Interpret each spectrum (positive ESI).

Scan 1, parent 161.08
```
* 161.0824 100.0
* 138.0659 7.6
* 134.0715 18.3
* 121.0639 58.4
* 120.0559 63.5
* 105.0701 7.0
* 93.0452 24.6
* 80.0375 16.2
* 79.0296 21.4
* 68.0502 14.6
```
Low-mass fragments fit 93.0452 C5H5N2+, 79.0296 C4H3N2+. Retention 9.7 min.

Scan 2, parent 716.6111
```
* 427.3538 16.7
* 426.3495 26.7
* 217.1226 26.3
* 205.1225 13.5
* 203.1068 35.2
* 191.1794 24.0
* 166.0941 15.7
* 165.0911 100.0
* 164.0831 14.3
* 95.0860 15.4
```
Low-mass fragments fit 95.0860 C7H11+. Retention 9.7 min.

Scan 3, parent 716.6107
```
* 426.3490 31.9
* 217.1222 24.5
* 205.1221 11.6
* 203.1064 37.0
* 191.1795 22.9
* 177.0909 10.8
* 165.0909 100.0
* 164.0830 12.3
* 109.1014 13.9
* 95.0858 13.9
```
Low-mass fragments fit 109.1014 C8H13+, 95.0858 C7H11+. Retention 9.7 min.

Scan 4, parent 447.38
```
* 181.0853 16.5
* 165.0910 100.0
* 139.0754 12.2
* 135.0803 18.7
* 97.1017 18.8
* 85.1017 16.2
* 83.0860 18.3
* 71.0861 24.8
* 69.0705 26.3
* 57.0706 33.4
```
Low-mass fragments fit 135.0803 C9H11O+, 97.1017 C7H13+, 85.1017 C6H13+, 83.0860 C6H11+, 71.0861 C5H11+, 69.0705 C5H9+. Retention 9.7 min.

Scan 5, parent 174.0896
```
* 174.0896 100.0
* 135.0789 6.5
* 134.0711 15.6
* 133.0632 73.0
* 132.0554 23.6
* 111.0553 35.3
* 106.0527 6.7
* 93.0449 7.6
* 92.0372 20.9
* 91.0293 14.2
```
Low-mass fragments fit 134.0711 C7H8N3+, 132.0554 C7H6N3+. Retention 9.6 min.

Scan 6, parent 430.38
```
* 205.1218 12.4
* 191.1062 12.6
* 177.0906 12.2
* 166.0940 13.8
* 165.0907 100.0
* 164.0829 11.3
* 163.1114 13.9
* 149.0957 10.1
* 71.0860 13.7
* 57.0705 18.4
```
Low-mass fragments fit 71.0860 C5H11+, 57.0705 C4H9+. Retention 9.6 min.

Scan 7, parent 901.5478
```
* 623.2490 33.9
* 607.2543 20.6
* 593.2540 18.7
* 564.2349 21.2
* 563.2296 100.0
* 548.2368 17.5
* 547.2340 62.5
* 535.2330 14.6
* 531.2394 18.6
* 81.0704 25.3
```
Low-mass fragments fit 81.0704 C6H9+. Retention 9.7 min.

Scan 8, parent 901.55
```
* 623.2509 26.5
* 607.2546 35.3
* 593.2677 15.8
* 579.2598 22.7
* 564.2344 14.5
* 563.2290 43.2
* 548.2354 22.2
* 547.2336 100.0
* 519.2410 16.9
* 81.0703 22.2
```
Low-mass fragments fit 81.0703 C6H9+. Retention 9.6 min.

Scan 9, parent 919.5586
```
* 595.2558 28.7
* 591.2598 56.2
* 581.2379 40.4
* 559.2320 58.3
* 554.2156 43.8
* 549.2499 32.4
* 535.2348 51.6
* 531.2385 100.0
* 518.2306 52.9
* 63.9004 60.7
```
Unknown. Retention 9.6 min.

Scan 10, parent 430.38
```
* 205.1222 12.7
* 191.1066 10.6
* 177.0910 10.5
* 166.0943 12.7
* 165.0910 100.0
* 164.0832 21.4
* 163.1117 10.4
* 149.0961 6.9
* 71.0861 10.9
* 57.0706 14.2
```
Low-mass fragments fit 163.1117 C11H15O+, 149.0961 C10H13O+, 71.0861 C5H11+. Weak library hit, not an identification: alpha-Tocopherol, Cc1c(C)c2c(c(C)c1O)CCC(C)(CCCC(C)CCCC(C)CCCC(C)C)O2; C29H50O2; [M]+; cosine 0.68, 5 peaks. Retention 9.7 min.

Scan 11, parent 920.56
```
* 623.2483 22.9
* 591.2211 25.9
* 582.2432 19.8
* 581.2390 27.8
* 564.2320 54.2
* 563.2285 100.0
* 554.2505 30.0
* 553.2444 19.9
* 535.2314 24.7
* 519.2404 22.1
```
Unassigned. Retention 9.7 min.

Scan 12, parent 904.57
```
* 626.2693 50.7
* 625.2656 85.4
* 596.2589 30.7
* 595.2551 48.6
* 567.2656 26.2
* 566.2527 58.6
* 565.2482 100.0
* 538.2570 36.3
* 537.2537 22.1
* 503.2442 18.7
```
Unknown. Retention 9.6 min.

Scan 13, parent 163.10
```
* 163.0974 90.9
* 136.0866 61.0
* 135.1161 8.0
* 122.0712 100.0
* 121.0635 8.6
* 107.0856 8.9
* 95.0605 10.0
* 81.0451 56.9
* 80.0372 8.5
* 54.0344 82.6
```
Low-mass fragments fit 107.0856 C8H11+, 81.0451 C4H5N2+, 54.0344 C3H4N+. Retention 9.6 min.

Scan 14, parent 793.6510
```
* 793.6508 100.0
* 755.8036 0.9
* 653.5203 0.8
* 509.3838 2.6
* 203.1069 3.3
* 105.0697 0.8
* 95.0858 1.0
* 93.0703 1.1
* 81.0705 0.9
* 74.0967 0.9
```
Low-mass fragments fit 105.0697 C8H9+, 95.0858 C7H11+, 93.0703 C7H9+, 81.0705 C6H9+, 74.0967 C4H12N+. Retention 9.6 min.

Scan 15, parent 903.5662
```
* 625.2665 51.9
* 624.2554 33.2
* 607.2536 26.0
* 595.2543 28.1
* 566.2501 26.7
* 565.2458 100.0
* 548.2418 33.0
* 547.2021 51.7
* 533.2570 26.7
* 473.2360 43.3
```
Unassigned. Retention 9.7 min.

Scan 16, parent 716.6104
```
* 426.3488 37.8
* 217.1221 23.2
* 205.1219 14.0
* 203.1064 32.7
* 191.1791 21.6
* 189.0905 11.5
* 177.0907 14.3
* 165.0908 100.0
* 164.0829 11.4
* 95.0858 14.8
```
Low-mass fragments fit 95.0858 C7H11+. Retention 9.7 min.

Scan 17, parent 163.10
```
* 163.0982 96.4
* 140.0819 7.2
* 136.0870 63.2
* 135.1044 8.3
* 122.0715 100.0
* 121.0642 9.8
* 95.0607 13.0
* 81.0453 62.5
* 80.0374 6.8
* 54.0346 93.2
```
Low-mass fragments fit 122.0715 C6H8N3+, 95.0607 C5H7N2+, 81.0453 C4H5N2+. Retention 9.6 min.

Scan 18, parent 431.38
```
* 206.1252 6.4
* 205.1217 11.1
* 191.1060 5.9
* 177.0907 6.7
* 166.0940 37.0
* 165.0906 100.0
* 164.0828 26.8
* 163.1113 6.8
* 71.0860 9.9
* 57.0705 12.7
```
Low-mass fragments fit 71.0860 C5H11+, 57.0705 C4H9+. Retention 9.6 min.

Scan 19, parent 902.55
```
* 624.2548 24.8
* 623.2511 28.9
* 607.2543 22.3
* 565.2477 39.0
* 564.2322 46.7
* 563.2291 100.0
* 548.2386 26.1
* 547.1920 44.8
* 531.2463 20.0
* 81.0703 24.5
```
Tentative composition C55H73N4O7+. The selected precursor is its M+1 isotope peak. (p = 0.67). Retention 9.7 min.

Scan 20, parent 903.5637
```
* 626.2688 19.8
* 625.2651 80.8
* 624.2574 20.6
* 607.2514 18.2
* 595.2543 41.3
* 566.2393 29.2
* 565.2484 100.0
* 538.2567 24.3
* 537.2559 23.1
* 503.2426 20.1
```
Unknown. Retention 9.6 min.

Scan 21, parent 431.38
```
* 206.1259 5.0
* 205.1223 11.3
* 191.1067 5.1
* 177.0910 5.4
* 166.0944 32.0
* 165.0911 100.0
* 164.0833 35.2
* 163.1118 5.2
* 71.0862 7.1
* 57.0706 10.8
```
Low-mass fragments fit 163.1118 C11H15O+, 71.0862 C5H11+. Retention 9.7 min.

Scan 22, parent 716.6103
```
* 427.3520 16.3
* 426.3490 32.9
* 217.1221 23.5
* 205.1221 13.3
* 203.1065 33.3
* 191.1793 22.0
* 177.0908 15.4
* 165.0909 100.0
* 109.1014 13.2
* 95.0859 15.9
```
Low-mass fragments fit 109.1014 C8H13+, 95.0859 C7H11+. Retention 9.7 min.

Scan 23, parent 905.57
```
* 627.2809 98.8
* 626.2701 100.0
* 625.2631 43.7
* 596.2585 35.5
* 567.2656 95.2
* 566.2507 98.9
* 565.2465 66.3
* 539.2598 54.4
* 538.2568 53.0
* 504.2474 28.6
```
Tentative composition C55H75N4O7+. Class: Tetrapyrroles and derivatives. The selected precursor is its M+2 isotope peak. (p = 0.73). Retention 9.6 min.

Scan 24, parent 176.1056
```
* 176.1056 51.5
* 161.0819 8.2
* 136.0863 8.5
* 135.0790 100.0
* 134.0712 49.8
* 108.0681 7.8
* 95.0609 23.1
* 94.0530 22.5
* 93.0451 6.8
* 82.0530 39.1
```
Low-mass fragments fit 161.0819 C8H9N4+, 134.0712 C7H8N3+. Retention 9.7 min.

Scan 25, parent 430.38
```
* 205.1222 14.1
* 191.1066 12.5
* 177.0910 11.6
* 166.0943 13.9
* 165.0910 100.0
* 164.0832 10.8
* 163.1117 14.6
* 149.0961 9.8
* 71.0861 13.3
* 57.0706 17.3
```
Low-mass fragments fit 163.1117 C11H15O+, 149.0961 C10H13O+, 71.0861 C5H11+. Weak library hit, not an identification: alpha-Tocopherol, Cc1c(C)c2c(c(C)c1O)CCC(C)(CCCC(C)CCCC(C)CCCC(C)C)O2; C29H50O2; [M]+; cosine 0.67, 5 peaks. Retention 9.6 min.

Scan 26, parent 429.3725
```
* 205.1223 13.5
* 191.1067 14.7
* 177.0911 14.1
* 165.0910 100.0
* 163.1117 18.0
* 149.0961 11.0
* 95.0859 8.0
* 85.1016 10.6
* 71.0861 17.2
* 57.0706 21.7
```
Low-mass fragments fit 163.1117 C11H15O+, 149.0961 C10H13O+, 95.0859 C7H11+, 85.1016 C6H13+, 71.0861 C5H11+. Retention 9.6 min.

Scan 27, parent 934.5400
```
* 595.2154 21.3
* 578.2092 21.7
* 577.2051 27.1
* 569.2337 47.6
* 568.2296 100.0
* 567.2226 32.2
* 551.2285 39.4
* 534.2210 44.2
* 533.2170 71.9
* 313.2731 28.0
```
Unknown. Retention 9.6 min.

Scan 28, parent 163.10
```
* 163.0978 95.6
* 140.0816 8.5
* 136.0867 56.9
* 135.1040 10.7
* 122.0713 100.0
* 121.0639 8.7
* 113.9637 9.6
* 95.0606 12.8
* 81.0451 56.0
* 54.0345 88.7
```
Low-mass fragments fit 95.0606 C5H7N2+, 81.0451 C4H5N2+. Retention 9.7 min.

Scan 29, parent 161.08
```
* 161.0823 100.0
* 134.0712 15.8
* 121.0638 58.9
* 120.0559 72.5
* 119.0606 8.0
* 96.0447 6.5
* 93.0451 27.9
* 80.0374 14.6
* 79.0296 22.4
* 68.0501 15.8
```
Low-mass fragments fit 96.0447 C5H6NO+, 93.0451 C5H5N2+, 79.0296 C4H3N2+. Retention 9.6 min.

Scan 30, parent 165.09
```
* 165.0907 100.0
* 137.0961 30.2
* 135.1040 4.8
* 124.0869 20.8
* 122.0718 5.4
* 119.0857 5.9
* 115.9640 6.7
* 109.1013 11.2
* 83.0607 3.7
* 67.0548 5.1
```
Low-mass fragments fit 137.0961 C9H13O+, 124.0869 C6H10N3+, 122.0718 C6H8N3+, 119.0857 C9H11+, 109.1013 C8H13+, 67.0548 C5H7+. Retention 9.6 min.

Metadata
Organism or sample type: Euphorbiaceae
MS platform: Q-Exactive Plus
Preparation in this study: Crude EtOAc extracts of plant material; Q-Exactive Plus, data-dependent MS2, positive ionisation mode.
Sample: material: plant crude extract; method: Q-Exactive Plus, ddMS2, positive mode; extract: ethyl acetate; setting: New Caledonia
Title: New Caledonian Euphorbiaceae part1
